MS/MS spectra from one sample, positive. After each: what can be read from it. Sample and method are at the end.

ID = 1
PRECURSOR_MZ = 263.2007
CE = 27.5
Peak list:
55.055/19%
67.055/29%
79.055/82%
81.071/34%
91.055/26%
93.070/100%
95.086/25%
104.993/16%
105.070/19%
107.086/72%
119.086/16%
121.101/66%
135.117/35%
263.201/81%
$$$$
A weak lead: FA 17:3;O, C17H28O3, [M+H-H2O]+.
Peak assignments: 55.055 C4H7+; 67.055 C5H7+; 79.055 C6H7+; 81.071 C6H9+; 91.055 C7H7+; 93.070 C7H9+; 95.086 C7H11+; 105.070 C8H9+; 107.086 C8H11+; 119.086 C9H11+; 121.101 C9H13+; 135.117 C10H15+; 263.201 C17H27O2+ (precursor)

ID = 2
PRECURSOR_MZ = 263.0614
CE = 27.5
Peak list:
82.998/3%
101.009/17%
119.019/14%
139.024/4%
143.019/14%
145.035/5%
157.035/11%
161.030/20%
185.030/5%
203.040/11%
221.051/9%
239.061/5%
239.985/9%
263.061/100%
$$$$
Mass differences fit C2H2O to 221.051, C2H4O2 to 203.040, C6H10O5 to 101.009, C6H12O6 to 82.998.

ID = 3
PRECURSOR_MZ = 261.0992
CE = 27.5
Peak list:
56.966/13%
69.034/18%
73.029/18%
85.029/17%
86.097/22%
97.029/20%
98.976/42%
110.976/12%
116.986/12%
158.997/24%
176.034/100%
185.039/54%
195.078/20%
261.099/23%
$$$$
Low-mass fragments fit 97.029 C5H5O2+, 86.097 C5H12N+, 85.029 C4H5O2+, 73.029 C3H5O2+. Possible markers: 86.097 (leucine or isoleucine immonium).

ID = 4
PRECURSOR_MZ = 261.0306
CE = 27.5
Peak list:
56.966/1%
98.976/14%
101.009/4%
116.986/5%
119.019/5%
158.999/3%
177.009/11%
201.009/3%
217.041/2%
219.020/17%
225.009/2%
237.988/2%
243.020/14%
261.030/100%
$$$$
Mass differences fit H2O to 243.020, C2H2O to 219.020, CO2 to 217.041, C2H4O2 to 201.009.

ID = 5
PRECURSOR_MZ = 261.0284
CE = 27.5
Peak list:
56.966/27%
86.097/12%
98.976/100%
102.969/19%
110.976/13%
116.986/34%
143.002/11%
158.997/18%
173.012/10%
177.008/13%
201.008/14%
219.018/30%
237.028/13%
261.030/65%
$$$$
Reads as calcium adduct ion (CaC8H13O7+).

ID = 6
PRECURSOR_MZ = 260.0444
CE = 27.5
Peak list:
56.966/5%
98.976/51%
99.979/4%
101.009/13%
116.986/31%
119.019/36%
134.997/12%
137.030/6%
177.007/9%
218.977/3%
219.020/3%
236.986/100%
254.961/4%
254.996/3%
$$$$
Reads as inorganic or metal-containing ion.

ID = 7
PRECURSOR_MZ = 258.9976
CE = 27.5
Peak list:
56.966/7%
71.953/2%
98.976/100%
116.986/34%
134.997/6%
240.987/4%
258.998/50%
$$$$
Reads as inorganic or metal-containing ion.

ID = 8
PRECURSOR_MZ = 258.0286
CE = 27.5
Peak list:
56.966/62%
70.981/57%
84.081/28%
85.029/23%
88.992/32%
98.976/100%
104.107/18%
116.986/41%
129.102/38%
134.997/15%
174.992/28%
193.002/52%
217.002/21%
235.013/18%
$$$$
Low-mass fragments fit 85.029 C4H5O2+.

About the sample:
Species named by the depositors: Boehmeria nivea
Acquired on: Q Exactive
Dataset: Reference metabolome of Boehmeria nivea, several tissues, redundant spectra removed
